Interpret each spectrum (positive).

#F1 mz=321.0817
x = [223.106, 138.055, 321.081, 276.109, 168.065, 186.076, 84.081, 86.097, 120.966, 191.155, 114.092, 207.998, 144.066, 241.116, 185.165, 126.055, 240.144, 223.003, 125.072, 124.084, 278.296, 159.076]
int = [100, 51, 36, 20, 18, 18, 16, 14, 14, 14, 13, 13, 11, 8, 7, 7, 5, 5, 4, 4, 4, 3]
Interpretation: C9H19N2NaO7P+; most likely C9H19N2O7P as [M+Na]+. No structure assigned. Class: Carboxylic acids and derivatives. Another ion of the same compound would help confirm this. (p = 0.86). RT 41 s.
Peaks:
321.081 = precursor
241.116 = C9H18N2NaO4+
223.106 = C9H16N2NaO3+
207.998 = C3H8NNaO6P+
186.076 = C8H12NO4+
168.065 = C8H10NO3+
144.066 = C6H10NO3+
138.055 = C7H8NO2+
126.055 = C6H8NO2+
114.092 = C6H12NO+
86.097 = C5H12N+
84.081 = C5H10N+

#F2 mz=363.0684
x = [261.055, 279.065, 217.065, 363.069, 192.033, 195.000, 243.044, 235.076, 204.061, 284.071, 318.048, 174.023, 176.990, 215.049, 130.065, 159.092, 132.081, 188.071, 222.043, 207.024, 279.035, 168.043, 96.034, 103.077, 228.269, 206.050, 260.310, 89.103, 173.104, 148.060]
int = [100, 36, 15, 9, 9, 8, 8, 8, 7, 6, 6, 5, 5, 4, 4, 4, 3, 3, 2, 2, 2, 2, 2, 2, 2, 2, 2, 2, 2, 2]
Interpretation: Tentative formulas, best first: C16H16ClN4O2S+ (score 0.28, explains 96%). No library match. RT 67 s.

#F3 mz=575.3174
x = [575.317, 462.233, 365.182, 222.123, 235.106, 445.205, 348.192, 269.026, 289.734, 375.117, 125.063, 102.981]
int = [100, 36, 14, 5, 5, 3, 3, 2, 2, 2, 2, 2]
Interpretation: [M+Na]+ of C26H44N6O7; a weak lead is CCC(C)C(NC(=O)C(N)CC(N)=O)C(=O)N1CCCC1C(=O)N1CCCC1C(=O)NC(CC(C)C)C(=O)O or something close to it. Class: Polypeptides. (p = 0.52). RT 152 s.
Ranked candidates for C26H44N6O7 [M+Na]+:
CCC(C)C(NC(=O)C(N)CC(N)=O)C(=O)N1CCCC1C(=O)N1CCCC1C(=O)NC(CC(C)C)C(=O)O: 43%
CCC(C)C(NC(=O)C1CCCN1C(=O)C1CCCN1C(=O)C(NC(=O)C(N)CC(N)=O)C(C)CC)C(=O)O (in silico): 3%
something else: 54%
Peaks:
575.317 = precursor
445.205 = C20H30N4NaO6+
375.117 = C16H20N2NaO7+
348.192 = C18H26N3O4+
269.026 = C7H5N6O6+
235.106 = C10H16N2NaO3+

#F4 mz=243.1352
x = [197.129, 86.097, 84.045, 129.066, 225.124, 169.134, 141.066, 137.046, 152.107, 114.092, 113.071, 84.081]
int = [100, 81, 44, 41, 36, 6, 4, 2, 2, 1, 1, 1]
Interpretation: C11H19N2O4+; most likely C11H18N2O4 as [M+H]+. No structure assigned. Class: Carboxylic acids and derivatives. (p = 0.84). RT 98 s.
Ranked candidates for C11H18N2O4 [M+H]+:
3-(5-butan-2-yl-3,6-dioxopiperazin-2-yl)propanoic acid, CCC(C)C1NC(=O)C(CCC(=O)O)NC1=O: 7%
PyroglutamylIsoleucine, CCC(C)C(NC(=O)C1CCC(=O)N1)C(=O)O: 6%
Pyroglutamylleucine, CC(C)CC(NC(=O)C1CCC(=O)N1)C(=O)O: 5%
something else: 82%
Peaks:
225.124 = C11H17N2O3+
197.129 = C10H17N2O2+
169.134 = C9H17N2O+
129.066 = C5H9N2O2+
86.097 = C5H12N+
84.045 = C4H6NO+

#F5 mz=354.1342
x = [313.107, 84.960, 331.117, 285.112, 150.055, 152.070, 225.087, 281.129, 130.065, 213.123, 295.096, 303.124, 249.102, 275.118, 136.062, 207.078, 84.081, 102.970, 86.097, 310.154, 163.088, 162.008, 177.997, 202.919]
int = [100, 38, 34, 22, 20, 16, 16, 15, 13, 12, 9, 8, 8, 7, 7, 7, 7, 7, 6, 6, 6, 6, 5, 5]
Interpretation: Fragments with one fitting formula: 130.065 C9H8N+, 86.097 C5H12N+, 84.081 C5H10N+. No confident formula. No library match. RT 132 s.

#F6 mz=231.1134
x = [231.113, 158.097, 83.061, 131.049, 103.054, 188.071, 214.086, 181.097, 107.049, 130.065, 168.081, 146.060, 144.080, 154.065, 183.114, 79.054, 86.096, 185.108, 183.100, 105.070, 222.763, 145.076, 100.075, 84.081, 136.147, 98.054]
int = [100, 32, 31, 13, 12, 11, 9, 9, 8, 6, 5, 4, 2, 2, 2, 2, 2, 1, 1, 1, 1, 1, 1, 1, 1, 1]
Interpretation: Tentatively Tetrahydroharman-3-carboxylic acid, CC1NC(C(=O)O)Cc2c1[nH]c1ccccc21 (C13H14N2O2, [M+H]+). (p = 0.60). RT 113 s.
Ranked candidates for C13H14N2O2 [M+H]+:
Tetrahydroharman-3-carboxylic acid, CC1NC(C(=O)O)Cc2c1[nH]c1ccccc21: 60%
something else: 40%
Peaks:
231.113 = precursor
214.086 = C13H12NO2+
188.071 = C11H10NO2+
185.108 = C12H13N2+
181.097 = C9H13N2O2+
168.081 = C12H10N+
158.097 = C11H12N+
154.065 = C11H8N+
146.060 = C9H8NO+
144.080 = C10H10N+
131.049 = C9H7O+
130.065 = C9H8N+
107.049 = C7H7O+
103.054 = C8H7+
83.061 = C4H7N2+
79.054 = C6H7+

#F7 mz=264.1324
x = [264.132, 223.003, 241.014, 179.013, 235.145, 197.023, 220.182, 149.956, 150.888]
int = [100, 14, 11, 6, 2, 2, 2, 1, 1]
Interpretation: The ion is C11H19N3NaO3+. Another ion of the same compound would help confirm this. RT 59 s.

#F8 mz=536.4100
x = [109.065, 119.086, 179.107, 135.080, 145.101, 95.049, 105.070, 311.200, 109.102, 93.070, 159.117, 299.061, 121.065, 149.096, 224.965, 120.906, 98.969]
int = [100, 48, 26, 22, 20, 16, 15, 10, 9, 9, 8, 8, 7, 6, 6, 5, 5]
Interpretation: Tentative formulas, best first: C35H54NO3+ (score 0.84, explains 85%). The first would be C35H53NO3 as [M+H]+. Under C35H54NO3+: fragments: 311.200 C21H27O2+, 179.107 C11H15O2+, 159.117 C12H15+, 149.096 C10H13O+, 145.101 C11H13+, 135.080 C9H11O+, 121.065 C8H9O+, 119.086 C9H11+, 109.102 C8H13+, 109.065 C7H9O+, 105.070 C8H9+, 95.049 C6H7O+, 93.070 C7H9+. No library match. RT 364 s.

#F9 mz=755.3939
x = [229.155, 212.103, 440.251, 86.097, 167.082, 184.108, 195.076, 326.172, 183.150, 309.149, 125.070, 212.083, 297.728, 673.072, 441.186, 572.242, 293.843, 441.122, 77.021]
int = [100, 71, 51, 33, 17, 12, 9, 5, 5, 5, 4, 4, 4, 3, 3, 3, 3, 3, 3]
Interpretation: C33H55N8O12+; most likely C33H54N8O12 as [M+H]+. No structure assigned. A better scan would help confirm this. (p = 0.90). RT 147 s.
Peaks:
309.149 = C20H21O3+
229.155 = C11H21N2O3+
212.103 = C9H14N3O3+
195.076 = C9H11N2O3+
184.108 = C8H14N3O2+
183.150 = C10H19N2O+
167.082 = C8H11N2O2+
86.097 = C5H12N+

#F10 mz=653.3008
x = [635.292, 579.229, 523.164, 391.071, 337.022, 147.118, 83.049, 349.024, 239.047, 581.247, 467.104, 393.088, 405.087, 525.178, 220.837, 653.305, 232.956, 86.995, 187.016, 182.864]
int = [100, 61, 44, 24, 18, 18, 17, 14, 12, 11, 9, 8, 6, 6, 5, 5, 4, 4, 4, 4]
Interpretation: Mass differences fit H2O to 635.292. Fragments with one fitting formula: 147.118 C11H15+, 83.049 C5H7O+. No confident formula. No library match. RT 325 s.

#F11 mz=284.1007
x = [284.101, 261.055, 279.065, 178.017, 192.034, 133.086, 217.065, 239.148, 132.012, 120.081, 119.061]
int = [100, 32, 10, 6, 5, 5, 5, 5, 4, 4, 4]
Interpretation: The ion is C13H15N3NaO3+. Another ion of the same compound would help confirm this. RT 75 s.

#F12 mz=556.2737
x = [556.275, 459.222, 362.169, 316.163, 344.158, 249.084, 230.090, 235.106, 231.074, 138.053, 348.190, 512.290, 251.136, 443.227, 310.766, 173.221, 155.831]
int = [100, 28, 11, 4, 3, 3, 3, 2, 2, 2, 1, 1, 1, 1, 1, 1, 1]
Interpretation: Ion formula probably C26H39N5NaO7+. (p = 0.73). RT 134 s.
Peaks:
556.275 = precursor
459.222 = C21H32N4NaO6+
362.169 = C16H25N3NaO5+
348.190 = C16H27N3NaO4+
249.084 = C10H14N2NaO4+
235.106 = C10H16N2NaO3+
231.074 = C10H12N2NaO3+
230.090 = C10H13N3NaO2+
138.053 = C5H9NNaO2+

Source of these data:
Species: Bacillus subtilis
Mass spectrometer: Q Exactive
Study: Bacillus-Fungus interaction IV
Tags: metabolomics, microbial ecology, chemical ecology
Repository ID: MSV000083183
